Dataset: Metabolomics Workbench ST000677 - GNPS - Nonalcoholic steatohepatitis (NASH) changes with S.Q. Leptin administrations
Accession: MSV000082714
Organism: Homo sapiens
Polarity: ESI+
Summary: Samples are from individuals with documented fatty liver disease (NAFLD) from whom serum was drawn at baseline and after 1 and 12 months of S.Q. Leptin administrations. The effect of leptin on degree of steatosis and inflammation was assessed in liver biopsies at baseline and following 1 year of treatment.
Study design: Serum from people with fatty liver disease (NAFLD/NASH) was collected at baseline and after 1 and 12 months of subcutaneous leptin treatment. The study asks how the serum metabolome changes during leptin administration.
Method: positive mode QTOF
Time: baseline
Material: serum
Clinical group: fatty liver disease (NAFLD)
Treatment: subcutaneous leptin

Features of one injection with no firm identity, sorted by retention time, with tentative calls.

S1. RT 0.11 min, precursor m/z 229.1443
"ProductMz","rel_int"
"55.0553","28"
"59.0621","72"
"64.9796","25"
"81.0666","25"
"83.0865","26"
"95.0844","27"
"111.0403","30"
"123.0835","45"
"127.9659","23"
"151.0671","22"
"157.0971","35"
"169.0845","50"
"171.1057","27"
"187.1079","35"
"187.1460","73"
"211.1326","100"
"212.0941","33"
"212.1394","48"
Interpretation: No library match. No confident formula. Mass differences fit H2O to 211.1326, C6H10O4 to 83.0865. Fragments with one fitting formula: 83.0865 C6H11+, 55.0553 C4H7+.

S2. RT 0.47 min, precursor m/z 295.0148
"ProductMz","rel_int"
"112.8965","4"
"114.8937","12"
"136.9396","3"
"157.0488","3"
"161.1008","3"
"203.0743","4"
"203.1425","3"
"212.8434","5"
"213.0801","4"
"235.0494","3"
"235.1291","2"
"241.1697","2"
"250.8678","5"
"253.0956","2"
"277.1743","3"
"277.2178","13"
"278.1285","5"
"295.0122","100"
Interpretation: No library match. No confident formula.

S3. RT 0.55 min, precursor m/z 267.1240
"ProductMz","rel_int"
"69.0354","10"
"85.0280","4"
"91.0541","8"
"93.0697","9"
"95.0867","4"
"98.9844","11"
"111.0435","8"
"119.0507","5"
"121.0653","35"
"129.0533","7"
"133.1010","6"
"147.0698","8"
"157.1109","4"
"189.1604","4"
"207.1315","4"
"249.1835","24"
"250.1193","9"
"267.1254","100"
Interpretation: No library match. No confident formula. Mass differences fit C6H10O4 to 121.0653. Fragments with one fitting formula: 133.1010 C10H13+, 121.0653 C8H9O+, 93.0697 C7H9+, 91.0541 C7H7+, 85.0280 C4H5O2+. Possible markers: 91.0541 (benzyl or tropylium).

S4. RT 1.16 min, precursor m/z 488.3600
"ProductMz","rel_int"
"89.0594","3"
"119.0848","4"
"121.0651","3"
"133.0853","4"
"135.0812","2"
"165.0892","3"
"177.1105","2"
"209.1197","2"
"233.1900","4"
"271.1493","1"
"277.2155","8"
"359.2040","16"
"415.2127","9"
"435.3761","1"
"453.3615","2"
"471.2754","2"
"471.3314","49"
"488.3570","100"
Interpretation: Best ion formula, uncertain: C26H50NO7+. This spectrum alone may not be enough to confirm it. Confidence 0.52.
Fragment ions: 119.0848 = C9H11+; 121.0651 = C8H9O+; 233.1900 = C16H25O+; 471.3314 = C26H47O7+ (NH3 lost); 488.3570 = precursor
Chance of each structure for C26H46O7 [M+NH4]+: CC(C)(C)CC(C)(C)c1ccc(OCCOCCOCCOCCOCCOCCO)cc1 0.32; something else 0.68

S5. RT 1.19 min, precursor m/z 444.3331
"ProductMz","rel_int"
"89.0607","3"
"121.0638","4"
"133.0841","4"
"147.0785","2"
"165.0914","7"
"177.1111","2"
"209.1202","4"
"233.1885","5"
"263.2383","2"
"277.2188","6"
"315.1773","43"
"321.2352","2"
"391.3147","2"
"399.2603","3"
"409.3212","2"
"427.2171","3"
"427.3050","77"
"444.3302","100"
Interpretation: Best ion formula, uncertain: C24H46NO6+. This spectrum alone may not be enough to confirm it. Confidence 0.64.
Fragment ions: 165.0914 = C10H13O2+; 427.3050 = C24H43O6+ (NH3 lost); 444.3302 = precursor
Chance of each structure for C24H42O6 [M+NH4]+: CC(C)(C)CC(C)(C)c1ccc(OCCOCCOCCOCCOCCO)cc1 0.39; something else 0.61

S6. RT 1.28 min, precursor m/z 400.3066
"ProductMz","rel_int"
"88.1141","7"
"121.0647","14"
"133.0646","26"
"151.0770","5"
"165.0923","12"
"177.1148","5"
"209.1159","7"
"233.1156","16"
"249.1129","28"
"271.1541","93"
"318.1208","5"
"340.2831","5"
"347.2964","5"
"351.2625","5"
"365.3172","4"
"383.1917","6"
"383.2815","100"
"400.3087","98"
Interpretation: Tentatively Triton X-45(n=4), CC(C)(C)CC(C)(C)c1ccc(OCCOCCOCCOCCO)cc1 (C22H38O5, [M+NH4]+). Confidence 0.54.
Fragment ions: 121.0647 = C8H9O+; 133.0646 = C9H9O+; 271.1541 = C14H23O5+; 340.2831 = C20H38NO3+ (C2H4O2 lost); 383.2815 = C22H39O5+ (NH3 lost); 400.3087 = precursor
Chance of each structure for C22H38O5 [M+NH4]+: Triton X-45(n=4), CC(C)(C)CC(C)(C)c1ccc(OCCOCCOCCOCCO)cc1 0.54; CCCCCC(C)(C)c1ccc(OCCOCCOCCOCCO)cc1 0.03; something else 0.43

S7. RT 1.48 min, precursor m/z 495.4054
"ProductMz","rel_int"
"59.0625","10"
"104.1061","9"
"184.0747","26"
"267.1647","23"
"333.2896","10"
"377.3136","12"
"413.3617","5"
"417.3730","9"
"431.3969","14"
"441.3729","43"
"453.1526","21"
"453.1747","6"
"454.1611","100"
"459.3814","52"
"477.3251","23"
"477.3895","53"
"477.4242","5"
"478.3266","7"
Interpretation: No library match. No confident formula. Mass differences fit 2 H2O to 459.3814, 3 H2O to 441.3729. Fragments with one fitting formula: 104.1061 C5H14NO+.

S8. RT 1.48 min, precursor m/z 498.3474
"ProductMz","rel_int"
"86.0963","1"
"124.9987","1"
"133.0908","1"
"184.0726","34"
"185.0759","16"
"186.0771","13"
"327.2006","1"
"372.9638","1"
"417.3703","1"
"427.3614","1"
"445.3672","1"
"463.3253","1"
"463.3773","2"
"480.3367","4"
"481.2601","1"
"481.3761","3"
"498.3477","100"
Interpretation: Best ion formula, uncertain: C24H51NO7P+. Likely class: Glycerophospholipids. The selected precursor is its M+2 isotope peak. Confidence 0.90.

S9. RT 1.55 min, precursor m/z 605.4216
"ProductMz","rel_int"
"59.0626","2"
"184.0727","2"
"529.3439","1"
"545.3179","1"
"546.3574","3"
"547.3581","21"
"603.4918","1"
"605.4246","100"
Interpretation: Best ion formula, uncertain: C30H62NaO10+. This ion alone may not settle the call.

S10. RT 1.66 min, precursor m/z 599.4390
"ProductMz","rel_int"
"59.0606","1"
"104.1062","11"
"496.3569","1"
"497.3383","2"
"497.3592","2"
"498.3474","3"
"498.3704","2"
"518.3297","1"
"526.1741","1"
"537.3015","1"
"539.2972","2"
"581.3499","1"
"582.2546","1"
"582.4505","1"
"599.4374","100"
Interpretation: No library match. No confident formula. Fragments with one fitting formula: 104.1062 C5H14NO+, 59.0606 C2H7N2+. Possible markers: 104.1062 (choline).

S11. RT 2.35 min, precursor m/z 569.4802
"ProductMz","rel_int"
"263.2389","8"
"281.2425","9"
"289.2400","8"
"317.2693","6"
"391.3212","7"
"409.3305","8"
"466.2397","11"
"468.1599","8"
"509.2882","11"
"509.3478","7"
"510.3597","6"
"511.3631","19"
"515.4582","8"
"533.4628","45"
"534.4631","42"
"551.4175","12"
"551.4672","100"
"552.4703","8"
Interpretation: Best ion formula, uncertain: C34H65O6+. Confidence 0.74.
Fragment ions: 263.2389 = C18H31O+; 317.2693 = C18H37O4+; 409.3305 = C25H45O4+; 534.4631 = C34H62O4+•; 551.4672 = C34H63O5+ (H2O lost)

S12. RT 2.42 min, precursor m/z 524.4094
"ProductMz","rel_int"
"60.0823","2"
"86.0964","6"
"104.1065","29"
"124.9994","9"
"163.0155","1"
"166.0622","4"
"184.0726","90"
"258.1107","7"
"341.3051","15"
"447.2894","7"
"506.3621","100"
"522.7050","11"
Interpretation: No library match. No confident formula. Fragments with one fitting formula: 104.1065 C5H14NO+, 86.0964 C5H12N+. Possible markers: 104.1065 (choline).

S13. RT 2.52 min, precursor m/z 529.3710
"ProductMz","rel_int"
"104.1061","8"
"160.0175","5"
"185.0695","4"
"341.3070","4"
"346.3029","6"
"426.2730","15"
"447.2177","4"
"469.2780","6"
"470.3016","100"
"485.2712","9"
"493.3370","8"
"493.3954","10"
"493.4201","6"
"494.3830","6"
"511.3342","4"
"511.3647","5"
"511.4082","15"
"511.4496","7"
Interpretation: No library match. No confident formula. Mass differences fit HCl to 493.3954. Fragments with one fitting formula: 104.1061 C5H14NO+.

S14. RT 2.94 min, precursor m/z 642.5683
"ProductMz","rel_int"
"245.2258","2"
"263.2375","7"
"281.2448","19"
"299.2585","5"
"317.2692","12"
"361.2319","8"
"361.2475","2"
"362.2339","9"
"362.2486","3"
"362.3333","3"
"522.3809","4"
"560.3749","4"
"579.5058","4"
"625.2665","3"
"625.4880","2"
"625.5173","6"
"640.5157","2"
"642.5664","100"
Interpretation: Best ion formula, uncertain: C38H76NO6+.

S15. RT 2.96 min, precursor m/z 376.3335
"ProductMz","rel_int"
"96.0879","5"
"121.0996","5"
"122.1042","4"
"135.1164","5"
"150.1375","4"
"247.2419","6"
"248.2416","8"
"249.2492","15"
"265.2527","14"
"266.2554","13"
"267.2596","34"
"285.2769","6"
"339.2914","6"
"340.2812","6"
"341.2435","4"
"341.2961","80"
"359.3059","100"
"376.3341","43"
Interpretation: Best ion formula, uncertain: C21H44NO4+. The selected precursor is its M+2 isotope peak.

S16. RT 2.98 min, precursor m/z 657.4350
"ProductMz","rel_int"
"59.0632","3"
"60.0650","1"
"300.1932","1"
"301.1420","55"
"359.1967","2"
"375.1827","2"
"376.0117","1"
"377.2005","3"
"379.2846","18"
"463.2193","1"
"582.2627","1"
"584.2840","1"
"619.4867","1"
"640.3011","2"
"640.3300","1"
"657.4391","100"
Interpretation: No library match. Tentative formulas, best first: C37H62NaO8+ (58% of fragment height).

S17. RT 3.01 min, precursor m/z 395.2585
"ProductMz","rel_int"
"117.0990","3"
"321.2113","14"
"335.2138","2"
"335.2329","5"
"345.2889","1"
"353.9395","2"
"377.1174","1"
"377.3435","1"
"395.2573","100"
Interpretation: Ion C24H36NaO3+, likely [M+Na]+ of C24H36O3; structure open.

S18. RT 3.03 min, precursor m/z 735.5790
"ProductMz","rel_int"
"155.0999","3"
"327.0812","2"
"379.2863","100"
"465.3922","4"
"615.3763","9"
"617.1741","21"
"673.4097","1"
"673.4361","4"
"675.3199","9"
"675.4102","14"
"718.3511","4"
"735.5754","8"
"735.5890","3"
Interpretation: Likely the lipid MG 18:1 (C21H40O4, [2M+Na]+). This ion alone may not settle the call. Confidence 0.83.
Fragment ions: 379.2863 = C23H39O4+; 735.5754 = precursor

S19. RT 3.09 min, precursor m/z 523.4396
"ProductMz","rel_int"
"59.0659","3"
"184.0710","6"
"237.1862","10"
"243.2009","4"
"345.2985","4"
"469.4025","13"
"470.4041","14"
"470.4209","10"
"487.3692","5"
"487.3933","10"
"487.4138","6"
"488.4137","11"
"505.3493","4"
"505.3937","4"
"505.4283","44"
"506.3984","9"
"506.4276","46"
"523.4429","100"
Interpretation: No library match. No confident formula. Mass differences fit H2O to 505.4283.

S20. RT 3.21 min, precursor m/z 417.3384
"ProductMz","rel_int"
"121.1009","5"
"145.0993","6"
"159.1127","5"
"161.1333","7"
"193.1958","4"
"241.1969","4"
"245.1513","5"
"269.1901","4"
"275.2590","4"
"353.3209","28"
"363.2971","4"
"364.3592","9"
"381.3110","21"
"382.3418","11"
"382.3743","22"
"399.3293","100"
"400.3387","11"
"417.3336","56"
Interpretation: Ion formula C27H45O3+; adduct and structure open.

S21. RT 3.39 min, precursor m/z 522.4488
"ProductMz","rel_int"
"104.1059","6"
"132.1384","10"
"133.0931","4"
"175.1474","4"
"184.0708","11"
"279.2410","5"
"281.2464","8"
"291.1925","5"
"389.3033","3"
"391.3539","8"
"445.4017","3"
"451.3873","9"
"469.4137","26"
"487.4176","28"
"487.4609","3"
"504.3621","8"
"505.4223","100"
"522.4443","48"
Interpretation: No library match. No confident formula. Mass differences fit NH3 to 505.4223. Fragments with one fitting formula: 132.1384 C7H18NO+.

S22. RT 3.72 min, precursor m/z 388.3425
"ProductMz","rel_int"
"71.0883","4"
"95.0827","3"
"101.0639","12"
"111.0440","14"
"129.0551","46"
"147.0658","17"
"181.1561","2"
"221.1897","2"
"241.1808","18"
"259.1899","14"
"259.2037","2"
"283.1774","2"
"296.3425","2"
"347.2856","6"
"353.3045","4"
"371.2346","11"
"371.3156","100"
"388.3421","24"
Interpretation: [M+NH4]+ of C22H42O4, probably Di(2-ethylhexyl) adipate, CCCCC(CC)COC(=O)CCCCC(=O)OCC(CC)CCCC. Confidence 0.84.
Fragment ions: 111.0440 = C6H7O2+; 129.0551 = C6H9O3+; 147.0658 = C6H11O4+; 259.1899 = C14H27O4+ (piece *OC(=O)CCCCC(=O)OCC(CC)CCCC); 371.3156 = C22H43O4+ (NH3 lost); 388.3421 = precursor
Chance of each structure for C22H42O4 [M+NH4]+: Di(2-ethylhexyl) adipate, CCCCC(CC)COC(=O)CCCCC(=O)OCC(CC)CCCC 0.84; Dioctyl adipate, CCCCCCCCOC(=O)CCCCC(=O)OCCCCCCCC 0.07; something else 0.09

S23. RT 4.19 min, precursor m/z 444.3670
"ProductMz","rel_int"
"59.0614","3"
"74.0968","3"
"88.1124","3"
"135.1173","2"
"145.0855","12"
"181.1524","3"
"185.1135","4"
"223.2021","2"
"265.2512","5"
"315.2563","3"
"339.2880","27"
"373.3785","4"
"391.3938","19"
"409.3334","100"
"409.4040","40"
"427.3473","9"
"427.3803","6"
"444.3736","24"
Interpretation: Ion C25H50NO5+, likely [M+NH4]+ of C25H46O5; structure open. Likely class: Glycerolipids. Confidence 0.87.
Fragment ions: 145.0855 = C7H13O3+; 265.2512 = C18H33O+; 339.2880 = C21H39O3+; 409.3334 = C25H45O4+ (H2O + NH3 lost); 444.3736 = precursor

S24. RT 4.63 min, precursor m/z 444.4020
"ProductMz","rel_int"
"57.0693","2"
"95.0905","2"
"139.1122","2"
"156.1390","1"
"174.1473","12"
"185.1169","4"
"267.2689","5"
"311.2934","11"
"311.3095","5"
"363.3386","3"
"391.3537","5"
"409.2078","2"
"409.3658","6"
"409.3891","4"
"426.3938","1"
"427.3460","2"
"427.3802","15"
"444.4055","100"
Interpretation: Best ion formula, uncertain: C26H54NO4+. Confidence 0.77.
Fragment ions: 57.0693 = C4H9+; 139.1122 = C9H15O+; 156.1390 = C9H18NO+; 185.1169 = C10H17O3+; 267.2689 = C18H35O+; 311.2934 = C20H39O2+; 409.3658 = C26H49O3+ (H2O + NH3 lost); 426.3938 = C26H52NO3+ (H2O lost); 427.3802 = C26H51O4+ (NH3 lost); 444.4055 = precursor

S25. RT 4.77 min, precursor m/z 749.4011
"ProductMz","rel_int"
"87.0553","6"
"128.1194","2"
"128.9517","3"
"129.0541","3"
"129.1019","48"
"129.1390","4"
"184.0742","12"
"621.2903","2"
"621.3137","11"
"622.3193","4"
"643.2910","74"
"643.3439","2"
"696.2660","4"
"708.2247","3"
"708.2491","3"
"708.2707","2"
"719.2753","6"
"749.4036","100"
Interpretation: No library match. No confident formula. Fragments with one fitting formula: 129.1390 C7H17N2+, 87.0553 C3H7N2O+.
